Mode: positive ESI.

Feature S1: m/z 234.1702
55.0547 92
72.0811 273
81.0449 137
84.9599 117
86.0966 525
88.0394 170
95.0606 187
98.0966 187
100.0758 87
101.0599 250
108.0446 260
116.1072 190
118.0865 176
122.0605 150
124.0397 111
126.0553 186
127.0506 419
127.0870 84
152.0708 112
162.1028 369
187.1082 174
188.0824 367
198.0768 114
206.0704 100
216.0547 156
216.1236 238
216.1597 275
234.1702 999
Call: Tentative composition C11H24NO4+. Observed at 0.4 min.
Assigned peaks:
55.0547 C4H7+ (loss of C7H17NO4)
72.0811 C4H10N+ (loss of C7H14O4)
86.0966 C5H12N+ (loss of C6H12O4)
88.0394 C3H6NO2+ (loss of C8H18O2)
98.0966 C6H12N+ (loss of C5H12O4)
100.0758 C5H10NO+ (loss of C6H14O3)
101.0599 C5H9O2+ (loss of C6H15NO2)
108.0446 C6H6NO+ (loss of C5H18O3)
116.1072 C6H14NO+ (loss of C5H10O3)
118.0865 C5H12NO2+ (loss of C6H12O2)
122.0605 C7H8NO+ (loss of C4H16O3)
126.0553 C6H8NO2+ (loss of C5H16O2)
216.1597 C11H22NO3+ (loss of H2O)
234.1702 C11H24NO4+ precursor

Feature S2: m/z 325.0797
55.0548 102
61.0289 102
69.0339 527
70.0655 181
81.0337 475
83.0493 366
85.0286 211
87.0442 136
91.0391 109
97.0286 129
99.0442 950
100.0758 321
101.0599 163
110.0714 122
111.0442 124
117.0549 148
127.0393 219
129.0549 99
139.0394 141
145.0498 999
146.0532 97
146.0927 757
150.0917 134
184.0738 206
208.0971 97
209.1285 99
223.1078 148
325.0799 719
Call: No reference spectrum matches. No formula scored well. By mass alone: 150.0917 C9H12NO+, 146.0927 C5H12N3O2+, 145.0498 C6H9O4+, 139.0394 C7H7O3+, 129.0549 C6H9O3+, 127.0393 C6H7O3+, 117.0549 C5H9O3+, 111.0442 C6H7O2+, 110.0714 C5H8N3+, 101.0599 C5H9O2+, 100.0758 C5H10NO+, 99.0442 C5H7O2+, 97.0286 C5H5O2+, 91.0391 C3H7O3+, 87.0442 C4H7O2+, 85.0286 C4H5O2+, 83.0493 C5H7O+, 81.0337 C5H5O+, 70.0655 C4H8N+, 69.0339 C4H5O+, 61.0289 C2H5O2+, 55.0548 C4H7+. Observed at 0.4 min.

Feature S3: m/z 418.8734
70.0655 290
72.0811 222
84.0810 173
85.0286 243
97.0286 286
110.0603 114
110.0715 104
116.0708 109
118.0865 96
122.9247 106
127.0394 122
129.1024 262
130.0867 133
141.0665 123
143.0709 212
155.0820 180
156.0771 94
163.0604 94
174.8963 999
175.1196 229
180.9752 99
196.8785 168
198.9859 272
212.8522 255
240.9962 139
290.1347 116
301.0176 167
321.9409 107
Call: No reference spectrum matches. No formula scored well. By mass alone: 163.0604 C6H11O5+, 156.0771 C6H10N3O2+, 155.0820 C7H11N2O2+, 143.0709 C7H11O3+, 141.0665 C6H9N2O2+, 130.0867 C6H12NO2+, 129.1024 C6H13N2O+, 127.0394 C6H7O3+, 118.0865 C5H12NO2+, 116.0708 C5H10NO2+, 110.0715 C5H8N3+, 110.0603 C6H8NO+, 97.0286 C5H5O2+, 85.0286 C4H5O2+, 84.0810 C5H10N+, 72.0811 C4H10N+, 70.0655 C4H8N+. Observed at 0.2 min.

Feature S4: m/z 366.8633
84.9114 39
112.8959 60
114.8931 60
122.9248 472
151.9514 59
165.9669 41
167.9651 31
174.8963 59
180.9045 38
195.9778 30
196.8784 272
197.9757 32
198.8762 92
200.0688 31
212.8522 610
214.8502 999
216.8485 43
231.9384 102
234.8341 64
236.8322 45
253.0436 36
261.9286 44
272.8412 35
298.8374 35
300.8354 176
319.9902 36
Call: Reads as inorganic or metal-containing ion. Observed at 0.2 min.

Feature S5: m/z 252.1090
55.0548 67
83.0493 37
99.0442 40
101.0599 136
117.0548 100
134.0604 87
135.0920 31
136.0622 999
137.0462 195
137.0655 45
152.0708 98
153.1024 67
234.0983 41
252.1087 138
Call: Tentatively Deoxyadenosine, Nc1ncnc2c1ncn2C1CC(O)C(CO)O1 (C10H13N5O3, [M+H]+). Observed at 0.4 min.
Chance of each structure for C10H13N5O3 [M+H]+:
Deoxyadenosine, Nc1ncnc2c1ncn2C1CC(O)C(CO)O1: 61%
cordycepin, Nc1ncnc2c1ncn2C1OC(CO)CC1O: 8%
5'-deoxyadenosine, CC1OC(n2cnc3c(N)ncnc32)C(O)C1O: 4%
9-[5-(hydroperoxymethyl)oxolan-2-yl]purin-6-amine, Nc1ncnc2c1ncn2C1CCC(COO)O1: 3%
not listed: 24%
Assigned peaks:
55.0548 C4H7+ (loss of C6H7N5O3)
101.0599 C5H9O2+ (loss of C5H5N5O)
117.0548 C5H9O3+ (loss of C5H5N5)
134.0604 C8H8NO+ (loss of C2H6N4O2)
136.0622 C5H6N5+ (loss of C5H8O3)
137.0462 C5H5N4O+ (loss of C5H9NO2)
152.0708 C8H10NO2+ (loss of C2H4N4O)
153.1024 C8H13N2O+ (loss of C2HN3O2)
234.0983 C10H12N5O2+ (loss of H2O)
252.1087 C10H14N5O3+ precursor

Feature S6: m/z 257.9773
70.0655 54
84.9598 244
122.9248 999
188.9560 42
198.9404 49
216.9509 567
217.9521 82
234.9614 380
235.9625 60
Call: Reads as inorganic or metal-containing ion. This scan alone may not settle the call. Observed at 0.2 min.

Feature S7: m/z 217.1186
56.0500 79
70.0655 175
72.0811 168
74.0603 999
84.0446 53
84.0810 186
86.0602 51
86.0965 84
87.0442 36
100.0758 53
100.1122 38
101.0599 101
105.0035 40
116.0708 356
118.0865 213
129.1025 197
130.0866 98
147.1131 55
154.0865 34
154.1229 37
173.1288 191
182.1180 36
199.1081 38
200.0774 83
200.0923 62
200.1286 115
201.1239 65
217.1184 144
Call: [M+H]+ of C9H16N2O4; a weak lead is H-thr-pro-oh, CC(O)C(N)C(=O)N1CCCC1C(=O)O or something close to it. Class: Carboxylic acids and derivatives. Observed at 0.3 min.
Chance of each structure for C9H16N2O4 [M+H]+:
H-thr-pro-oh, CC(O)C(N)C(=O)N1CCCC1C(=O)O: 69%
not listed: 31%
Assigned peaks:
56.0500 C3H6N+ (loss of C6H11NO4)
70.0655 C4H8N+ (loss of C5H9NO4)
72.0811 C4H10N+ (loss of C5H7NO4)
74.0603 C3H8NO+ (loss of C6H9NO3)
84.0446 C4H6NO+ (loss of C5H11NO3)
84.0810 C5H10N+ (loss of C4H7NO4)
86.0602 C4H8NO+ (loss of C5H9NO3)
86.0965 C5H12N+ (loss of C4H5NO4)
100.0758 C5H10NO+ (loss of C4H7NO3)
101.0599 C5H9O2+ (loss of C4H8N2O2)
116.0708 C5H10NO2+ (loss of C4H7NO2)
118.0865 C5H12NO2+ (loss of C4H5NO2)
129.1025 C6H13N2O+ (loss of C3H4O3)
130.0866 C6H12NO2+ (loss of C3H5NO2)
147.1131 C6H15N2O2+ (loss of C3H2O2)
173.1288 C8H17N2O2+ (loss of CO2)
200.0923 C9H14NO4+ (loss of NH3)
217.1184 C9H17N2O4+ precursor

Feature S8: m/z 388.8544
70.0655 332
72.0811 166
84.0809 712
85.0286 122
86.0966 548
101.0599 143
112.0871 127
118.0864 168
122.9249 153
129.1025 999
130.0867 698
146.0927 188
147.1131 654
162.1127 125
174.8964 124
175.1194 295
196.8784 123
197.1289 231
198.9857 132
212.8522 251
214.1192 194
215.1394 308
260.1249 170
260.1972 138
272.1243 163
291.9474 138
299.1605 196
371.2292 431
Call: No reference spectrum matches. No formula scored well. By mass alone: 162.1127 C7H16NO3+, 147.1131 C6H15N2O2+, 146.0927 C5H12N3O2+, 130.0867 C6H12NO2+, 129.1025 C6H13N2O+, 118.0864 C5H12NO2+, 112.0871 C5H10N3+, 101.0599 C5H9O2+, 86.0966 C5H12N+, 85.0286 C4H5O2+, 84.0809 C5H10N+, 72.0811 C4H10N+, 70.0655 C4H8N+. Observed at 0.2 min.

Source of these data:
Organism or sample type: Homo sapiens
Instrument: Q Exactive
Study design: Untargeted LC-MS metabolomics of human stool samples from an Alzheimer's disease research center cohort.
Sample metadata: material: stool
Data set: U19 Stanford ADRC Samples
